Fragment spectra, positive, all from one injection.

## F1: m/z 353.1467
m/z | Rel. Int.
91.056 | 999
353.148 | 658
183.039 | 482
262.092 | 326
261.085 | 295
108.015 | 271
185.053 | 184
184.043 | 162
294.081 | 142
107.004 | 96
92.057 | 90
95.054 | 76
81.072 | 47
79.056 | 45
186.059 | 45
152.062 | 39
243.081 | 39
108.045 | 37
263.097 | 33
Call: Likely Benzyltriphenylphosphonium, c1ccc(C[P+](c2ccccc2)(c2ccccc2)c2ccccc2)cc1 (C25H22P, [M]+). It comes off at 2.6 min.

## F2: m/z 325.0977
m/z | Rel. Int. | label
122.062 | 999 | 
106.067 | 463 | C7H8N+
92.051 | 384 | C6H6N+
142.062 | 373 | C5H8N3O2+
81.073 | 256 | 
105.071 | 189 | C8H9+
91.057 | 168 | C4H11S+
123.083 | 144 | 
161.108 | 144 | C10H13N2+
116.063 | 133 | 
110.068 | 128 | 
123.058 | 128 | C3H11N2OS+
107.080 | 116 | C3H11N2O2+
147.119 | 116 | 
184.072 | 116 | C7H10N3O3+
107.052 | 114 | C4H11OS+
227.071 | 114 | 
93.060 | 112 | 
121.057 | 109 | 
179.067 | 109 | 
231.088 | 109 | C11H11N4O2+
136.112 | 105 | C9H14N+
102.948 | 102 | 
156.076 | 100 | C6H10N3O2+
224.146 | 100 | 
115.057 | 98 | C6H11S+
131.087 | 98 | C10H11+
155.086 | 95 | 
Call: Tentative composition C13H17N4O4S+. This scan alone may not settle the call. It comes off at 2.6 min.

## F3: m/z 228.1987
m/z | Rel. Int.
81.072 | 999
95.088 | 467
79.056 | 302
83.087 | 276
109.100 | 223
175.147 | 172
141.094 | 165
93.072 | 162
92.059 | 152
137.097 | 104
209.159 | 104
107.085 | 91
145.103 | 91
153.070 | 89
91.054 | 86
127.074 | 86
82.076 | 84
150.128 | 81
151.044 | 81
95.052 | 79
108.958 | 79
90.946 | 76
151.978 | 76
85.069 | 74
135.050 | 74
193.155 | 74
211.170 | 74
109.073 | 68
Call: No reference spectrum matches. No formula scored well. Fragments with one fitting formula: 83.087 C6H11+. It comes off at 2.6 min.

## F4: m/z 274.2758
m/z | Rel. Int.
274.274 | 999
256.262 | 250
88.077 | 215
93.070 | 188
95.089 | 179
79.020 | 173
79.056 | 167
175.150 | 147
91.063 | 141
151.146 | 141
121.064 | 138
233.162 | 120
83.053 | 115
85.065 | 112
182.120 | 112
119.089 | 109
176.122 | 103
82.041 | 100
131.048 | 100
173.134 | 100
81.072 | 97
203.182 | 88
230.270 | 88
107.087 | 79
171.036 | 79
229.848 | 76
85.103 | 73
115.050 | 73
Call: Tentative composition C16H36NO2+. This scan alone may not settle the call. It comes off at 2.6 min.

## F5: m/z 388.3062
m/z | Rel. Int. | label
85.030 | 999 | C4H5O2+
388.310 | 348 | precursor
229.110 | 193 | 
119.086 | 79 | C9H11+
171.014 | 79 | 
144.106 | 72 | 
153.005 | 61 | 
311.218 | 61 | 
269.176 | 58 | 
112.113 | 53 | C7H14N+
111.121 | 51 | 
105.041 | 45 | 
157.002 | 44 | 
179.112 | 39 | 
251.159 | 39 | 
241.185 | 38 | 
225.099 | 38 | 
93.038 | 37 | 
123.086 | 34 | 
131.087 | 34 | 
145.139 | 34 | 
295.173 | 34 | 
109.100 | 33 | 
178.068 | 33 | 
81.076 | 31 | 
156.076 | 30 | 
163.119 | 30 | 
165.159 | 30 | 
Call: Tentative composition C21H42NO5+. It comes off at 2.6 min.

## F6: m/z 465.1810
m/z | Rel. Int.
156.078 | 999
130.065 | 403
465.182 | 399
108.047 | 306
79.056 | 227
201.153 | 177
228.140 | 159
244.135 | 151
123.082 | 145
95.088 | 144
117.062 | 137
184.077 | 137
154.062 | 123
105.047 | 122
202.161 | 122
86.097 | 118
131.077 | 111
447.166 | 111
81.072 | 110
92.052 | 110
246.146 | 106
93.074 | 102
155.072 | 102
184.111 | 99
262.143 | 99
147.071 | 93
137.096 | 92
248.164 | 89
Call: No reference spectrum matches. No formula scored well. Fragments with one fitting formula: 123.082 C8H11O+, 86.097 C5H12N+, 79.056 C6H7+. It comes off at 2.7 min.

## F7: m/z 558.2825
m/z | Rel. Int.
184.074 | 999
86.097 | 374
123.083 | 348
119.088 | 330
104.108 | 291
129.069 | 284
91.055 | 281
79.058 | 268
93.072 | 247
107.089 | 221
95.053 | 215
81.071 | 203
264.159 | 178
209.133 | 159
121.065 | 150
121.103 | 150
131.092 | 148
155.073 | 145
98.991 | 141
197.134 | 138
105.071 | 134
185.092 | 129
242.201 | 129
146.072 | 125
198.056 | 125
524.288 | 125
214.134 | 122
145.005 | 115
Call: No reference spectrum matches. No formula scored well. Fragments with one fitting formula: 121.103 C9H13+, 105.071 C8H9+, 104.108 C5H14NO+, 91.055 C7H7+, 86.097 C5H12N+, 81.071 C6H9+. Possible markers: 104.108 (choline), 91.055 (benzyl or tropylium). It comes off at 2.7 min.

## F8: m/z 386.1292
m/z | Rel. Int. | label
229.109 | 999 | C12H13N4O+
386.131 | 491 | precursor
171.015 | 213 | 
106.067 | 172 | C7H8N+
231.124 | 168 | C12H15N4O+
230.118 | 165 | C14H16NO2+
214.086 | 161 | C13H12NO2+
108.045 | 133 | C6H6NO+
92.051 | 128 | C6H6N+
125.059 | 125 | 
155.021 | 102 | C4H3N4O3+
215.095 | 96 | 
137.013 | 92 | 
133.074 | 84 | 
162.100 | 84 | 
79.055 | 71 | C6H7+
153.078 | 65 | C6H9N4O+
216.100 | 59 | 
99.054 | 55 | C4H7N2O+
85.032 | 54 | 
202.103 | 53 | 
138.988 | 52 | 
93.040 | 46 | 
93.071 | 46 | C7H9+
156.013 | 45 | 
232.128 | 44 | 
121.015 | 44 | C4HN4O+
81.045 | 43 | C4H5N2+
Call: C18H20N5O3S+; most likely C18H19N5O3S as [M+H]+. No structure assigned. It comes off at 2.7 min.

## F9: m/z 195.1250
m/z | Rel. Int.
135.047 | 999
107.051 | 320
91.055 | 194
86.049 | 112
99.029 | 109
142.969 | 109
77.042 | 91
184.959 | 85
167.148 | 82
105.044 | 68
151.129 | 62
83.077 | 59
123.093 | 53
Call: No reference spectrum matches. No formula scored well. Fragments with one fitting formula: 123.093 C7H11N2+. It comes off at 2.7 min.

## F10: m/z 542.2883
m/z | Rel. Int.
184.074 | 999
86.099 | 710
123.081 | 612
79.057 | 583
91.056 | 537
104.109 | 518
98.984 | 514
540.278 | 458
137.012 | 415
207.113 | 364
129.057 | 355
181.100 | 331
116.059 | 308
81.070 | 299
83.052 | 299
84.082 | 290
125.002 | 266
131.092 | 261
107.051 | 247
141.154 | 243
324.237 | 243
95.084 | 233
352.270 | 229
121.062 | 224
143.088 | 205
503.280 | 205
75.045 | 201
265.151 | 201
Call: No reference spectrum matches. No formula scored well. Fragments with one fitting formula: 84.082 C5H10N+, 81.070 C6H9+, 75.045 C3H7O2+. Possible markers: 84.082 (lysine or pipecolate immonium). It comes off at 2.7 min.

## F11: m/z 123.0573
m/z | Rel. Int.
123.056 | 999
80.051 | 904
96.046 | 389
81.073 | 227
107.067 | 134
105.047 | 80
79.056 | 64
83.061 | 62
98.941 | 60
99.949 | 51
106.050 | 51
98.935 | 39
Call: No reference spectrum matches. No formula scored well. Neutral losses: HCN to 96.046, HNCO to 80.051. Fragments with one fitting formula: 83.061 C4H7N2+, 80.051 C5H6N+, 79.056 C6H7+. It comes off at 2.7 min.

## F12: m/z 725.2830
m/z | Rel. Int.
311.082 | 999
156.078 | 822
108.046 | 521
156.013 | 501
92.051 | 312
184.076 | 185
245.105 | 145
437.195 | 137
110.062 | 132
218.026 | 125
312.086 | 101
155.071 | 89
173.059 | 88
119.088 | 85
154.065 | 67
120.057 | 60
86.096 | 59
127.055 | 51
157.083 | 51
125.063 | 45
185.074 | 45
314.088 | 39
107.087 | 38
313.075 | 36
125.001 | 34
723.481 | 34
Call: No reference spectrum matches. No formula scored well. Fragments with one fitting formula: 127.055 C10H7+, 92.051 C6H6N+, 86.096 C5H12N+. It comes off at 2.8 min.

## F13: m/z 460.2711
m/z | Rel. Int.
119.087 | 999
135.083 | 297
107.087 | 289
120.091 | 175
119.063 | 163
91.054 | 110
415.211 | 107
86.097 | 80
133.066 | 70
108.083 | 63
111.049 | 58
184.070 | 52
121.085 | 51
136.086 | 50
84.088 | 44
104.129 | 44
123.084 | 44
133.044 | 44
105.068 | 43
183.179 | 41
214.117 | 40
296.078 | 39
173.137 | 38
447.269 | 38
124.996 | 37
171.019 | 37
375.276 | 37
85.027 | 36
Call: The ion is C26H38NO6+. This scan alone may not settle the call. Some main peaks are unassigned, so the spectrum may be mixed. It comes off at 2.8 min.

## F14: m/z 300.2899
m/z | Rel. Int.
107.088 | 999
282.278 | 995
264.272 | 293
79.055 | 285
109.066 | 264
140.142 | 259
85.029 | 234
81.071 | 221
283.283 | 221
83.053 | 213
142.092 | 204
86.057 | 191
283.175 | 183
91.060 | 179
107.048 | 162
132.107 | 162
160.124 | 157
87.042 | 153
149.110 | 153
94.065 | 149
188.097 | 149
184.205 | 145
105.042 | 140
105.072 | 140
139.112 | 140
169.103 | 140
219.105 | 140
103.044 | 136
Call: The ion is C18H38NO2+. Some main peaks are unassigned, so the spectrum may be mixed. It comes off at 2.8 min.

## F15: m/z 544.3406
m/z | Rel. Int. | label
184.075 | 999 | 
86.098 | 534 | C5H12N+
125.001 | 390 | 
104.109 | 275 | C5H14NO+
544.342 | 191 | precursor
185.079 | 57 | 
98.985 | 51 | H4O4P+
91.057 | 31 | 
Call: Tentatively the lipid LPC 20:4 (C28H50NO7P, [M+H]+). It comes off at 2.9 min.

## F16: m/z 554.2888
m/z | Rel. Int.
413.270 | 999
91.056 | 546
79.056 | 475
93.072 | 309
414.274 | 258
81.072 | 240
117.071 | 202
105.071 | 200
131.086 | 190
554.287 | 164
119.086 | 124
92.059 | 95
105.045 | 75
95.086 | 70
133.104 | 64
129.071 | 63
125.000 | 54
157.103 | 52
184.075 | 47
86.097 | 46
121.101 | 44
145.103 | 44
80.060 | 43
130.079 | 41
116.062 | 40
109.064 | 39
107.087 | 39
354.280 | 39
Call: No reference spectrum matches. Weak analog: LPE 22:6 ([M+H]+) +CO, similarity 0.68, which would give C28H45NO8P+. No formula scored well. Neutral losses: C2H8NO4P to 413.270. Fragments with one fitting formula: 131.086 C10H11+, 119.086 C9H11+, 105.071 C8H9+, 95.086 C7H11+, 81.072 C6H9+, 79.056 C6H7+. It comes off at 3.0 min.

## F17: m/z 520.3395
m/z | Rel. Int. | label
184.076 | 999 | 
86.098 | 520 | C5H12N+
125.002 | 472 | 
104.109 | 341 | C5H14NO+
459.251 | 134 | 
518.322 | 82 | 
520.343 | 74 | precursor
98.986 | 64 | H4O4P+
185.079 | 56 | 
313.273 | 46 | C19H37O3+
460.254 | 36 | 
87.102 | 34 | 
146.983 | 31 | 
Call: C26H51NO7P+; most likely C26H50NO7P as [M+H]+. No structure assigned. Likely class: Glycerophospholipids. This scan alone may not settle the call. It comes off at 3.0 min.

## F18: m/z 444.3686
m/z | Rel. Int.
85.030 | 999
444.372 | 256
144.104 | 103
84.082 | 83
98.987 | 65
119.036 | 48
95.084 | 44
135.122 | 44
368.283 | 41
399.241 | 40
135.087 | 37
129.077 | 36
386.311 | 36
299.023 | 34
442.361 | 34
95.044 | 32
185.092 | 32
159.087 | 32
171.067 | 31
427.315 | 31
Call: The ion is C25H50NO5+. This scan alone may not settle the call. Some main peaks are unassigned, so the spectrum may be mixed. It comes off at 3.0 min.

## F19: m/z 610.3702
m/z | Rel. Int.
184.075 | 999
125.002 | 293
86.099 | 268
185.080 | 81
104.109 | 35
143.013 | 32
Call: Tentatively the lipid PC 21:1;O2 (C29H56NO10P, [M+H]+). It comes off at 3.1 min.

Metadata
Species: Mus musculus
Mass spectrometer: maXis
This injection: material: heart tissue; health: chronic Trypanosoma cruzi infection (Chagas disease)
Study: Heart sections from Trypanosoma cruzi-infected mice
